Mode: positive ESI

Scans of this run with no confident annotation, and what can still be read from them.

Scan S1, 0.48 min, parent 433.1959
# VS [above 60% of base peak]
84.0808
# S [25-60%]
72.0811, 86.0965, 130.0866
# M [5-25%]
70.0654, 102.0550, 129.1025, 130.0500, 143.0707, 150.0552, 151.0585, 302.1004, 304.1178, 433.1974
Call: By mass alone: 143.0707 C7H11O3+, 130.0866 C6H12NO2+, 130.0500 C5H8NO3+, 129.1025 C6H13N2O+, 102.0550 C4H8NO2+, 86.0965 C5H12N+, 84.0808 C5H10N+, 72.0811 C4H10N+, 70.0654 C4H8N+.

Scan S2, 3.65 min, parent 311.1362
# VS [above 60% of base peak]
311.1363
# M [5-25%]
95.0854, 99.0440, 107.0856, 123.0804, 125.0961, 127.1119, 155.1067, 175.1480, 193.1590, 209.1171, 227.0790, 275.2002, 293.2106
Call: Likely Trp-C5:0, CCCCC(=O)NC(Cc1c[nH]c2ccccc12)C(=O)O or a close isomer (C16H20N2O3, [M+Na]+). This ion alone may not settle the call.
Peak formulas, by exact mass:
  95.0854 = C7H11+
  99.0440 = C5H7O2+
  107.0856 = C8H11+
  123.0804 = C8H11O+ loss of C8H9N2NaO2
  125.0961 = C8H13O+ loss of C8H7N2NaO2
  127.1119 = C8H15O+ loss of C8H5N2NaO2
  155.1067 = C9H15O2+ loss of C7H5N2NaO
  175.1480 = C13H19+ loss of C3HN2NaO3
  209.1171 = C12H17O3+ loss of C4H3N2Na
  227.0790 = C11H12N2NaO2+ loss of C5H8O
  311.1363 = C16H20N2NaO3+ precursor

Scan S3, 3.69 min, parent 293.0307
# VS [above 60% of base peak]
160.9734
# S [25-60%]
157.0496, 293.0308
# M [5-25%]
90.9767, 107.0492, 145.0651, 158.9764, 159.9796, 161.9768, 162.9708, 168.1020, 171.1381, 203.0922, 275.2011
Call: By mass alone: 157.0496 C7H9O4+, 107.0492 C7H7O+.

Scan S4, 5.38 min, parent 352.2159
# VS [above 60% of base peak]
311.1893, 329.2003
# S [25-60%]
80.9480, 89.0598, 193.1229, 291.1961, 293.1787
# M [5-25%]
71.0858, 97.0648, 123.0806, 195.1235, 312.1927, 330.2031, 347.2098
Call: By mass alone: 123.0806 C8H11O+, 97.0648 C6H9O+, 89.0598 C4H9O2+, 71.0858 C5H11+.

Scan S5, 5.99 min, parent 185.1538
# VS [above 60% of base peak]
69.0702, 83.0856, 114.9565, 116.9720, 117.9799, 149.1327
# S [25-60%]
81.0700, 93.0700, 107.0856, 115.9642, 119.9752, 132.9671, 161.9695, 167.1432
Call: C11H21O2+; most likely C11H20O2 as [M+H]+. No structure assigned.
Peak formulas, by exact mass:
  69.0702 = C5H9+ loss of C6H12O2
  81.0700 = C6H9+ loss of C5H12O2
  83.0856 = C6H11+ loss of C5H10O2
  93.0700 = C7H9+ loss of C4H12O2
  107.0856 = C8H11+ loss of C3H10O2
  149.1327 = C11H17+ loss of 2 H2O
  167.1432 = C11H19O+ loss of H2O

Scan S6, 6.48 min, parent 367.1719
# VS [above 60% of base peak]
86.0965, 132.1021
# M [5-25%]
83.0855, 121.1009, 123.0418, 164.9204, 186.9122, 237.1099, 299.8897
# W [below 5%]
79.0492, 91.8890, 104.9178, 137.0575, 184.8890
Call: By mass alone: 132.1021 C6H14NO2+, 121.1009 C9H13+, 86.0965 C5H12N+, 83.0855 C6H11+.

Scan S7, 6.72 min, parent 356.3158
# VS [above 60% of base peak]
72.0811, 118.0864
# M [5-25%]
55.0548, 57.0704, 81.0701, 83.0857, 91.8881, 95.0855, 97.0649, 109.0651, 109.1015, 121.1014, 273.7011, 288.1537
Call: C21H42NO3+; most likely C21H41NO3 as [M+H]+. No structure assigned.
Candidates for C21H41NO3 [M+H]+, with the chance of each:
  N-Palmitoyl valine, CCCCCCCCCCCCCCCC(=O)NC(C(=O)O)C(C)C (0.30)
  2-(hexadecanoylamino)pentanoic acid, CCCCCCCCCCCCCCCC(=O)NC(CCC)C(=O)O (0.04)
  none of these (0.66)
Peak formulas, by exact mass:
  55.0548 = C4H7+
  57.0704 = C4H9+
  72.0811 = C4H10N+
  81.0701 = C6H9+
  83.0857 = C6H11+
  95.0855 = C7H11+
  97.0649 = C6H9O+
  109.0651 = C7H9O+
  109.1015 = C8H13+
  118.0864 = C5H12NO2+
  121.1014 = C9H13+

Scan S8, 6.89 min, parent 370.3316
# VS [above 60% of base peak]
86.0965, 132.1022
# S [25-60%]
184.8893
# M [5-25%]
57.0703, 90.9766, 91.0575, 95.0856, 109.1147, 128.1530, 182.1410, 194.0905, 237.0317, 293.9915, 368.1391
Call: Best ion formula, uncertain: C22H44NO3+. This spectrum alone may not be enough to confirm it.
Peak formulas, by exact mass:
  57.0703 = C4H9+
  86.0965 = C5H12N+
  95.0856 = C7H11+
  132.1022 = C6H14NO2+

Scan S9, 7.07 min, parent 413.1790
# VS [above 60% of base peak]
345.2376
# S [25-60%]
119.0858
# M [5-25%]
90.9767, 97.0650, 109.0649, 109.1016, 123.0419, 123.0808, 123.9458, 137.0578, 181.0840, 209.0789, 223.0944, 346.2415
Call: By mass alone: 123.0808 C8H11O+, 119.0858 C9H11+, 109.1016 C8H13+, 109.0649 C7H9O+, 97.0650 C6H9O+.

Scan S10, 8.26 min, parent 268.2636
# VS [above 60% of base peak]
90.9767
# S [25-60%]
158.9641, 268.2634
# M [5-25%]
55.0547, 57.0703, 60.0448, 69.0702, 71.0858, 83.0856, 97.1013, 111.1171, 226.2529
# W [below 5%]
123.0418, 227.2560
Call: Best ion formula, uncertain: C17H34NO+.
